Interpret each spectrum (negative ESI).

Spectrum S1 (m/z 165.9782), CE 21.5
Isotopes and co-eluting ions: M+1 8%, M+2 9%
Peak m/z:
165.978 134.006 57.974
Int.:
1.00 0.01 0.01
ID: Likely inorganic or metal-containing ion. A better scan would help confirm this. RT 2.3 min.

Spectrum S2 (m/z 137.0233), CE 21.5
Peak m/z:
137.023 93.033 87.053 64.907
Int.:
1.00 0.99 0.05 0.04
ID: Likely inorganic or metal-containing ion. A better scan would help confirm this. RT 2.3 min.

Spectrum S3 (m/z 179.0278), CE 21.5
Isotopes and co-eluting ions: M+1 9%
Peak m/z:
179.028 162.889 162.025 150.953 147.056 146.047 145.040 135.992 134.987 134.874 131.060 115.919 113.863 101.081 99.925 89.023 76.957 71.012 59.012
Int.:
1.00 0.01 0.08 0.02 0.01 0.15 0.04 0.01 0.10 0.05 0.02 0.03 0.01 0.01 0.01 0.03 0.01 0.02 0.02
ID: Losses from the precursor: H2S to 145.040. RT 2.3 min.

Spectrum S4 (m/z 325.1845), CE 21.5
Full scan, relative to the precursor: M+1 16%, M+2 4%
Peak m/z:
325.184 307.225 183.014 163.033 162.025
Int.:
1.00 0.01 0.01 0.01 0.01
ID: The ion is C18H29O3S-. A better scan would help confirm this. RT 2.4 min.

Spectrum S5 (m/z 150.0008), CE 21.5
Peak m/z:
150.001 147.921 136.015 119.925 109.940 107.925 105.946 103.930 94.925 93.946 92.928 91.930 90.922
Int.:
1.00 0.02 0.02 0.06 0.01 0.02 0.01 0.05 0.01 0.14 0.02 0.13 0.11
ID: Likely inorganic or metal-containing ion. The spectrum may be mixed. RT 2.3 min.

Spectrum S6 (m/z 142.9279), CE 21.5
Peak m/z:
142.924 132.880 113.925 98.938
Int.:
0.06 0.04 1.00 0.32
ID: Likely inorganic or metal-containing ion. A better scan would help confirm this. RT 2.3 min.

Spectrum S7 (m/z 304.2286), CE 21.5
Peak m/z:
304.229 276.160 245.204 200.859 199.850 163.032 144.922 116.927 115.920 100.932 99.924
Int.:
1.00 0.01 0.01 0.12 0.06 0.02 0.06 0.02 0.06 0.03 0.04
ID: Best ion formula, uncertain: C19H30NO2-. Another ion of the same compound would help confirm this. The spectrum may be mixed. RT 2.4 min.

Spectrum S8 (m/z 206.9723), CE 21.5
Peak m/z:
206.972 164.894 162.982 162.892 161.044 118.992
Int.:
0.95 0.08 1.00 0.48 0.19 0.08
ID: Likely inorganic or metal-containing ion. RT 2.4 min.

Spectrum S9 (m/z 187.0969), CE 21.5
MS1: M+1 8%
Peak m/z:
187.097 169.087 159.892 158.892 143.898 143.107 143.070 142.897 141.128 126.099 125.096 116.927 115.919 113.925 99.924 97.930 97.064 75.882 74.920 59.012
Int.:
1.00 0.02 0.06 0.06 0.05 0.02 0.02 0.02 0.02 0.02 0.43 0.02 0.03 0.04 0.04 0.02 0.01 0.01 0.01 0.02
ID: Best ion formula, uncertain: C9H15O4-. The call may need more than this one scan. RT 2.3 min.

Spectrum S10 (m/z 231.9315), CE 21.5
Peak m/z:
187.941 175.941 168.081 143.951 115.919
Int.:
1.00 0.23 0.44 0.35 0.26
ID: Likely inorganic or metal-containing ion. The spectrum may be mixed. RT 2.4 min.

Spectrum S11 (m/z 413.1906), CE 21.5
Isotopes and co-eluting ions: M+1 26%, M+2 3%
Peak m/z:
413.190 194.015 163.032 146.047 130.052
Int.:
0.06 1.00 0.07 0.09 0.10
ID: C23H29N2O3S-; most likely C23H30N2O3S as [M-H]-. No structure assigned. RT 2.3 min.
Ranked candidates for C23H30N2O3S [M-H]-: Cc1ccc2nc(S(=O)(=O)Cc3cc(C(C)(C)C)c(O)c(C(C)(C)C)c3)[nH]c2c1 (in silico), p=0.15 | other, p=0.85
Peak formulas, by exact mass: m/z 413.190 C23H29N2O3S- (precursor) | m/z 194.015 C8H6N2O2S-•

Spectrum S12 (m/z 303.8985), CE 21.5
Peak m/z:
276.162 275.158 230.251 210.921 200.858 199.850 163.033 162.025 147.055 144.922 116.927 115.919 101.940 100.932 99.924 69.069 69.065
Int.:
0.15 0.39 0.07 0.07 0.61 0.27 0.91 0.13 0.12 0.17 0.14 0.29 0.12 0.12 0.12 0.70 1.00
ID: Likely inorganic or metal-containing ion. A better scan would help confirm this. The spectrum may be mixed. RT 2.3 min.

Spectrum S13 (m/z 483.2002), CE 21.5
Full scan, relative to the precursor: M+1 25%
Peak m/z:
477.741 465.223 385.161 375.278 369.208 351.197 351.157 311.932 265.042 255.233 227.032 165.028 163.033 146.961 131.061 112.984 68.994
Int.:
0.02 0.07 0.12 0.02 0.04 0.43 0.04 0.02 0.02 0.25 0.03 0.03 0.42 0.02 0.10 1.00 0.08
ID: Best ion formula, uncertain: C25H30F3O6-. Another ion of the same compound would help confirm this. RT 2.3 min.

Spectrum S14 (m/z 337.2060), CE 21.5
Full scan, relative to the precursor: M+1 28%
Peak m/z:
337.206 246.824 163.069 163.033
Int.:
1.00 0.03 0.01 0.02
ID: Best ion formula, uncertain: C16H33O5S-. Another ion of the same compound would help confirm this. RT 2.4 min.

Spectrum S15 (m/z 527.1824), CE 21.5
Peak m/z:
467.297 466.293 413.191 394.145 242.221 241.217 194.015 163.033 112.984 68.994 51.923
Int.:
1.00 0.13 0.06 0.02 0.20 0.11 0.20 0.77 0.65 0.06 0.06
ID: Best ion formula, uncertain: C25H30F3N2O5S-. Another ion of the same compound would help confirm this. RT 2.3 min.

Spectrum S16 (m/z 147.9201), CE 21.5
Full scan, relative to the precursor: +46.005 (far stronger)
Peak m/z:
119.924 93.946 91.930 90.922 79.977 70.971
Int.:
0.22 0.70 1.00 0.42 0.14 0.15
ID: Likely inorganic or metal-containing ion. RT 2.4 min.

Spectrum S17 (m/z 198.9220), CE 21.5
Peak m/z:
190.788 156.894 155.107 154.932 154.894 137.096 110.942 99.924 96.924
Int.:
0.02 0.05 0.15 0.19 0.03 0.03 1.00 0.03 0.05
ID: Likely inorganic or metal-containing ion. RT 2.3 min.

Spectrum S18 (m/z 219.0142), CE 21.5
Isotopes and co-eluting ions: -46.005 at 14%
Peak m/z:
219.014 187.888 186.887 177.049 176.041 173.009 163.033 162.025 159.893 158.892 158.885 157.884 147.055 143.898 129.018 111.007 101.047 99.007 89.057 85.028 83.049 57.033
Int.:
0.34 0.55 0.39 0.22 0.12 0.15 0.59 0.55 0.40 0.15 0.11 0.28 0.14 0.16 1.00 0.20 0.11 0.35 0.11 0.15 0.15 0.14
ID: Likely inorganic or metal-containing ion. A better scan would help confirm this. RT 2.3 min.

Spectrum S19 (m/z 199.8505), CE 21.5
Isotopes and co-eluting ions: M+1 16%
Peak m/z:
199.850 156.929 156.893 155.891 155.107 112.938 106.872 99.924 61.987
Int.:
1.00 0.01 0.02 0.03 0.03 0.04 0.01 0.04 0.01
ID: Likely inorganic or metal-containing ion. RT 2.4 min.

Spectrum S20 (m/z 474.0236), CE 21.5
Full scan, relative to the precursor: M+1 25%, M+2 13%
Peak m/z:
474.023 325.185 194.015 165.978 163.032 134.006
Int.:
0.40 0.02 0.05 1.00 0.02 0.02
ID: Likely inorganic or metal-containing ion. RT 2.3 min.

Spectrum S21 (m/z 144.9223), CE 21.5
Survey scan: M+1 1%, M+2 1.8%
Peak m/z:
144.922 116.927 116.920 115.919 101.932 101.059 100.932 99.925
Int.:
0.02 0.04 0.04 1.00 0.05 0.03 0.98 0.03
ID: Likely inorganic or metal-containing ion. RT 2.3 min.

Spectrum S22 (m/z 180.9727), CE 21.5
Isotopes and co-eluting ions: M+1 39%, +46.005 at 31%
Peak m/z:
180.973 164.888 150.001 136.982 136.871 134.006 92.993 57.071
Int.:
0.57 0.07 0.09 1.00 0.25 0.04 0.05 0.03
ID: Likely inorganic or metal-containing ion. RT 2.4 min.

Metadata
Source: Solanum lycopersicum
MS platform: Thermo Q Exactive Plus Orbitrap
Study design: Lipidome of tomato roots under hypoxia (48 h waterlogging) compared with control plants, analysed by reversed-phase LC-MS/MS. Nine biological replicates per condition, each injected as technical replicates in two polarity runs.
Sample: method: C30 reversed phase, negative mode; material: roots; strain: Moneymaker; treatment: control (no waterlogging); extract: isopropanol/chloroform/methanol lipid extraction
Title: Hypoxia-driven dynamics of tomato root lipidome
